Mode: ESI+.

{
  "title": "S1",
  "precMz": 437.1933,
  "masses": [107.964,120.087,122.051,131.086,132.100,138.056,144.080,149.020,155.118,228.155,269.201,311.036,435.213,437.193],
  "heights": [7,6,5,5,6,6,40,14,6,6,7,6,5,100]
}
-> Best ion formula, uncertain: C24H30NaO6+. This ion alone may not settle the call. RT = 508 s

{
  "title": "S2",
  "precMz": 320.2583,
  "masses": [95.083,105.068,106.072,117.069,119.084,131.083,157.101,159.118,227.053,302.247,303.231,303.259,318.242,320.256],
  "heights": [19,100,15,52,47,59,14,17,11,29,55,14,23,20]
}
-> Mass differences fit NH3 to 303.231, H2O to 302.247. Assigned ions: 303.231 C20H31O2+, 131.083 C10H11+, 117.069 C9H9+, 105.068 C8H9+. Tentatively the lipid NAE 18:4 (C20H33NO2, [M+H]+). RT = 615 s

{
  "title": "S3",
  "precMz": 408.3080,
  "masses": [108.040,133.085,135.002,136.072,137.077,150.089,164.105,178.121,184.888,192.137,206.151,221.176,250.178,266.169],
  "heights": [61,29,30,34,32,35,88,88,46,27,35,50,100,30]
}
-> Ranked ion formulas (unconfirmed): C24H42NO4+ 0.51. If C24H42NO4+: assigned ions: 250.178 C15H24NO2+, 178.121 C11H16NO+, 164.105 C10H14NO+, 150.089 C9H12NO+. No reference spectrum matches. RT = 786 s

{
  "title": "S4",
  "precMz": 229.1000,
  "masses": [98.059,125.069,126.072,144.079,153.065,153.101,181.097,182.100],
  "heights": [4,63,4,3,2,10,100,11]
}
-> Mass differences fit CH4S to 181.097. Main product ions: 153.101 C8H13N2O+, 125.069 C6H9N2O+, 98.059 C5H8NO+. Tentatively cyclo(methionylpropyl), CSCCC1NC(=O)C2CCCN2C1=O or a related isomer (C10H16N2O2S, [M+H]+). RT = 195 s.
Possible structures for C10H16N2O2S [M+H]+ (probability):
  cyclo(methionylpropyl), CSCCC1NC(=O)C2CCCN2C1=O, p=59%
  not listed, p=41%

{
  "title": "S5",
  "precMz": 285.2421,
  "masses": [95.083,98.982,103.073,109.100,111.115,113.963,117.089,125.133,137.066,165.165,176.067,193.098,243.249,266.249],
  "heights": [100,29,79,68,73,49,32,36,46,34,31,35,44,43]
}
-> Assigned ions: 111.115 C8H15+, 109.100 C8H13+, 103.073 C5H11O2+, 95.083 C7H11+. Best ion formula, uncertain: C17H33O3+. RT = 682 s

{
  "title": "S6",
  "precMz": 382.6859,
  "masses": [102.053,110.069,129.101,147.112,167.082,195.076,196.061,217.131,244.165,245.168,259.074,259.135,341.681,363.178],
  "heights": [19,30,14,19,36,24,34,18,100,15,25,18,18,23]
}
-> Fragments with one fitting formula: 102.053 C4H8NO2+. No formula scored well. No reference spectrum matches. RT = 216 s

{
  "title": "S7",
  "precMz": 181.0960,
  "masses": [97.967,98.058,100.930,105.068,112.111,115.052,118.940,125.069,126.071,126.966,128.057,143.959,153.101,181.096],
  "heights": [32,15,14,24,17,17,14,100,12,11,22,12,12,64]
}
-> Mass differences fit CO to 153.101. Fragment formulas: 125.069 C6H9N2O+, 105.068 C8H9+. Best ion formula, uncertain: C9H13N2O2+. May be an in-source fragment. RT = 193 s

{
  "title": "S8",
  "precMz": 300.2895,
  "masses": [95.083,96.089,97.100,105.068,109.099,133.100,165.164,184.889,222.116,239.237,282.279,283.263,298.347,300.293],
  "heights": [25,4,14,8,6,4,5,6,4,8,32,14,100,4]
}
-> Mass differences fit NH3 to 283.263, H2O to 282.279. Main product ions: 283.263 C18H35O2+, 282.279 C18H36NO+, 239.237 C16H31O+, 105.068 C8H9+, 97.100 C7H13+, 95.083 C7H11+. Ion C18H38NO2+, likely [M+H]+ of C18H37NO2; structure open. RT = 704 s

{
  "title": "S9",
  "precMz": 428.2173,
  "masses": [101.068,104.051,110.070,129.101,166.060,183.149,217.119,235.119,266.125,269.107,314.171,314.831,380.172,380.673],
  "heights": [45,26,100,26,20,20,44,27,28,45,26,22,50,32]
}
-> Fragments with one fitting formula: 101.068 C4H9N2O+. No formula scored well. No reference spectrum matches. RT = 213 s

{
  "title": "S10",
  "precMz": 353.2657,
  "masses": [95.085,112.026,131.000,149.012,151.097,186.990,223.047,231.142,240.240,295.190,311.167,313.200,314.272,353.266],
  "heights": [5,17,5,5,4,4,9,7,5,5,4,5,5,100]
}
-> Best ion formula, uncertain: C19H38NaO4+. This ion alone may not settle the call. RT = 745 s

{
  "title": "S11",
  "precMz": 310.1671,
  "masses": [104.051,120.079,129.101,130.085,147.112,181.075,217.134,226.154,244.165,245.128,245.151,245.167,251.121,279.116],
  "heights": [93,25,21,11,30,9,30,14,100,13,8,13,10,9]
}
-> No formula scored well. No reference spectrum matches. RT = 245 s

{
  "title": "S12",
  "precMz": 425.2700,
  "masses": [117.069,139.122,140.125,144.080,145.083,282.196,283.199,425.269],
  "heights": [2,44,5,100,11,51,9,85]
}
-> Fragments: 282.196 C18H24N3+, 139.122 C8H15N2+. The ion is C28H33N4+. Likely class: Indoles and derivatives. RT = 504 s.
Possible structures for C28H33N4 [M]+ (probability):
  CCCc1n(CCc2c[nH]c3ccccc23)c(C)c(C)[n+]1CCc1c[nH]c2ccccc12, p=20%
  not listed, p=80%

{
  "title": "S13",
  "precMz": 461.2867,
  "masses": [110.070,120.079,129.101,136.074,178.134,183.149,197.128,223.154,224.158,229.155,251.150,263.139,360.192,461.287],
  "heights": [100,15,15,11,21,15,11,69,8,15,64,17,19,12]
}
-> No formula scored well. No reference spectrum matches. RT = 281 s

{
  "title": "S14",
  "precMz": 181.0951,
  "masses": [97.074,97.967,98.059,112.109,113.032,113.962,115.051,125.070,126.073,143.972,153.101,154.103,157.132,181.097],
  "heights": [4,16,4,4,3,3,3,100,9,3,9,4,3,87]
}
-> Best ion formula, uncertain: C9H13N2O2+. This scan alone may not settle the call. RT = 200 s

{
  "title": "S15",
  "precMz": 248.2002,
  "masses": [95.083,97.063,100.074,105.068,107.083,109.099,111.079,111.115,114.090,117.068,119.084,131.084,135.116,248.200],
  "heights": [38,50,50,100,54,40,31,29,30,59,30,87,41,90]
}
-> Assigned ions: 131.084 C10H11+, 117.068 C9H9+, 105.068 C8H9+. [M+H]+ of C16H25NO; best candidate, uncertain: 10-phenyldecanamide, NC(=O)CCCCCCCCCc1ccccc1. Likely class: Benzene and substituted derivatives. RT = 566 s.
Possible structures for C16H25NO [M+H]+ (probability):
  10-phenyldecanamide, NC(=O)CCCCCCCCCc1ccccc1, p=65%
  not listed, p=35%

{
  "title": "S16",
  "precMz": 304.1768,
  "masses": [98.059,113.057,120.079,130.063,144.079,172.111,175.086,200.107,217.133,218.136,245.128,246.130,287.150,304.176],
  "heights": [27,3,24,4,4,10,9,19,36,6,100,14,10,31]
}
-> Assigned ions: 245.128 C14H17N2O2+, 217.133 C13H17N2O+. [M+H]+ of C15H21N5O2; probably N=C(N)NCCCC1NC(=O)C(Cc2ccccc2)NC1=O or a near isomer. Likely class: Carboxylic acids and derivatives. RT = 103 s.
Possible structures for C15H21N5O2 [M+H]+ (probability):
  N=C(N)NCCCC1NC(=O)C(Cc2ccccc2)NC1=O, p=73%
  not listed, p=27%

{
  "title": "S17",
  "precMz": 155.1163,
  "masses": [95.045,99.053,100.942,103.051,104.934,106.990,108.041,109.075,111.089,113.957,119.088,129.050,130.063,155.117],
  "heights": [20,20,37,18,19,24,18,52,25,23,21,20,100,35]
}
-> Mass differences fit C2H6O to 109.075, C4H8 to 99.053. Best ion formula, uncertain: C8H15N2O+. This scan alone may not settle the call. Much of the strong signal is not assigned to this ion. RT = 232 s

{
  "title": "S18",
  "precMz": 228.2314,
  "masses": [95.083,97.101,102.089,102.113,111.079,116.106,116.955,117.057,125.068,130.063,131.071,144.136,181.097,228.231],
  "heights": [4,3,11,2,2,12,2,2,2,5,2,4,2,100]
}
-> Fragment formulas: 116.106 C6H14NO+, 102.089 C5H12NO+. Best ion formula, uncertain: C14H30NO+. RT = 653 s.
Possible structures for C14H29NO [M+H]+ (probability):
  Tetradecanamide, CCCCCCCCCCCCCC(N)=O, p=26%
  NN-Dimethyllauramide, CCCCCCCCCCCC(=O)N(C)C, p=8%
  not listed, p=66%

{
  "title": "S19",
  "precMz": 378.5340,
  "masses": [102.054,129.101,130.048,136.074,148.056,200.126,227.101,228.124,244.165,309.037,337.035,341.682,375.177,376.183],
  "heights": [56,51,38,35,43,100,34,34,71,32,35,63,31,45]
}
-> Fragments with one fitting formula: 102.054 C4H8NO2+. No formula scored well. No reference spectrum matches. RT = 207 s

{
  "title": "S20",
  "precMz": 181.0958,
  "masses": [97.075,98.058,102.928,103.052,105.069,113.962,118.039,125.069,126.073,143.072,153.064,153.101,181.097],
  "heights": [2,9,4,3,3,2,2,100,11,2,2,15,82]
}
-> Mass differences fit CO to 153.101. Best ion formula, uncertain: C9H13N2O2+. This scan alone may not settle the call. RT = 206 s

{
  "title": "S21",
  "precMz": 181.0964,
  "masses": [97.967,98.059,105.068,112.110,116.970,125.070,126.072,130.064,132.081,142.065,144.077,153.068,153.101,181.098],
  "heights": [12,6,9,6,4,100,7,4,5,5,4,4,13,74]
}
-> Mass differences fit CO to 153.101. Best ion formula, uncertain: C9H13N2O2+. This scan alone may not settle the call. RT = 196 s

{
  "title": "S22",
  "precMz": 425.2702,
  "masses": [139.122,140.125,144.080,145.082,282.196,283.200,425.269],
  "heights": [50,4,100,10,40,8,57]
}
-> Assigned ions: 282.196 C18H24N3+, 139.122 C8H15N2+. The ion is C28H33N4+. Likely class: Indoles and derivatives. RT = 503 s.
Possible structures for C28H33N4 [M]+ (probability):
  CCCc1n(CCc2c[nH]c3ccccc23)c(C)c(C)[n+]1CCc1c[nH]c2ccccc12, p=20%
  not listed, p=80%

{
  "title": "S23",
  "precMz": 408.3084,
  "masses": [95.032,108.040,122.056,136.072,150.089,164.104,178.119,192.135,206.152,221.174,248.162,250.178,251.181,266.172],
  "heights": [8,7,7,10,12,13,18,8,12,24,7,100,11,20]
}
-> Ranked ion formulas (unconfirmed): C24H42NO4+ 0.89. The first would be C24H41NO4 as [M+H]+. If C24H42NO4+: fragments: 266.172 C15H24NO3+, 250.178 C15H24NO2+, 221.174 C11H25O4+, 206.152 C13H20NO+, 178.119 C11H16NO+, 164.104 C10H14NO+. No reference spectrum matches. RT = 772 s

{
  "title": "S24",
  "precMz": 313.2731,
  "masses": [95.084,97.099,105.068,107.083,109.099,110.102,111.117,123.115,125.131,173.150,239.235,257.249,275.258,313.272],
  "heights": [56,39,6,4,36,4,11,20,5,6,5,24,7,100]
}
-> Peaks explained: 97.099 C7H13+, 95.084 C7H11+. Probably MG 16:0, C19H38O4, as [M+H-H2O]+. RT = 746 s

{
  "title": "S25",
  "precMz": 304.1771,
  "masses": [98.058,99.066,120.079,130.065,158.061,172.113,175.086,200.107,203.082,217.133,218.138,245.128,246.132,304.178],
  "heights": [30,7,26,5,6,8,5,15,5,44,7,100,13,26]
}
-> Main product ions: 245.128 C14H17N2O2+, 217.133 C13H17N2O+, 98.058 C5H8NO+. [M+H]+ of C15H21N5O2; probably N=C(N)NCCCC1NC(=O)C(Cc2ccccc2)NC1=O or a near isomer. Likely class: Carboxylic acids and derivatives. RT = 99 s.
Possible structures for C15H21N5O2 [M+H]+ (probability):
  N=C(N)NCCCC1NC(=O)C(Cc2ccccc2)NC1=O, p=77%
  not listed, p=23%

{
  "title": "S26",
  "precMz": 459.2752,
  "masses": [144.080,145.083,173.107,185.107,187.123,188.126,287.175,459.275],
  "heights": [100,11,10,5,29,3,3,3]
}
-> Ranked ion formulas (unconfirmed): C28H35N4O2+ 0.09. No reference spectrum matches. RT = 450 s

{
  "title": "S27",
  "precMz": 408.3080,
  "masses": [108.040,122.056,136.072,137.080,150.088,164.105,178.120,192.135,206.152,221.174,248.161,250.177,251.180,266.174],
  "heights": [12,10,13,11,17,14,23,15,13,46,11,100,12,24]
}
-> Ranked ion formulas (unconfirmed): C24H42NO4+ 0.89. The first would be C24H41NO4 as [M+H]+. If C24H42NO4+: fragments: 266.174 C15H24NO3+, 250.177 C15H24NO2+, 221.174 C11H25O4+. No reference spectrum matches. RT = 775 s

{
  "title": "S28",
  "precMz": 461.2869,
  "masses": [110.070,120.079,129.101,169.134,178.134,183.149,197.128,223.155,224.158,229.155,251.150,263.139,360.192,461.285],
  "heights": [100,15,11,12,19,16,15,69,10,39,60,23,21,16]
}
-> Best ion formula, uncertain: C23H37N6O4+. RT = 285 s

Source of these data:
Source: Xenorhabdus
Mass spectrometer: impact
Preparation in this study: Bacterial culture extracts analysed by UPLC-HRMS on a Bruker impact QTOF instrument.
Study design: UPLC-HRMS screen of 30 entomopathogenic bacterial strains of the genera Xenorhabdus and Photorhabdus. Culture extracts of each strain were measured alongside blanks and medium controls to compare their metabolite profiles.
Dataset: Xenorhabdus Photorhabdus GoetheUni
Keywords: Xenorhabdus, Photorhabus
